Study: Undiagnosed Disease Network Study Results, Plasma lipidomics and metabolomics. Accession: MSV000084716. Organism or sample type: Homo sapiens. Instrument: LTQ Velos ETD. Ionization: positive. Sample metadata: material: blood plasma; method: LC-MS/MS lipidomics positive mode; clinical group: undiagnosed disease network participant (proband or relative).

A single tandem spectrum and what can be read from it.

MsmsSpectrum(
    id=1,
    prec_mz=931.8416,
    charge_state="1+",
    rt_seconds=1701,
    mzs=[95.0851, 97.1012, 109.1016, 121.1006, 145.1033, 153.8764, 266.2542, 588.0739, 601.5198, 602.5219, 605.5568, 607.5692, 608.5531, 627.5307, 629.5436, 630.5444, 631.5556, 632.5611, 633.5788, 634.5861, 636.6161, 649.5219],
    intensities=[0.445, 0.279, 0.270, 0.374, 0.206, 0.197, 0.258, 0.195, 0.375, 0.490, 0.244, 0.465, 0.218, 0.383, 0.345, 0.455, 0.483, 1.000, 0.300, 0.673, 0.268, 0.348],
    label=["C7H11+", "C7H13+", "C8H13+", "C9H13+", "", "", "", "", "C39H69O4+", "", "", "", "", "C36H71N2O6+", "C36H73N2O6+", "C40H72NO4+", "C40H73NO4+•", "C40H74NO4+", "", "", "", ""]
)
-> Best ion formula, uncertain: C58H111N2O6+.
Structure candidates for C58H107NO6 [M+NH4]+, most likely first: CCCCCCCCC=CCCCCCCCC(=O)OCC(N)(COC(=O)CCCCCCCC=CCCCCCCCC)COC(=O)CCCCCCCC=CCCCCCCCC (10%); something else (90%)
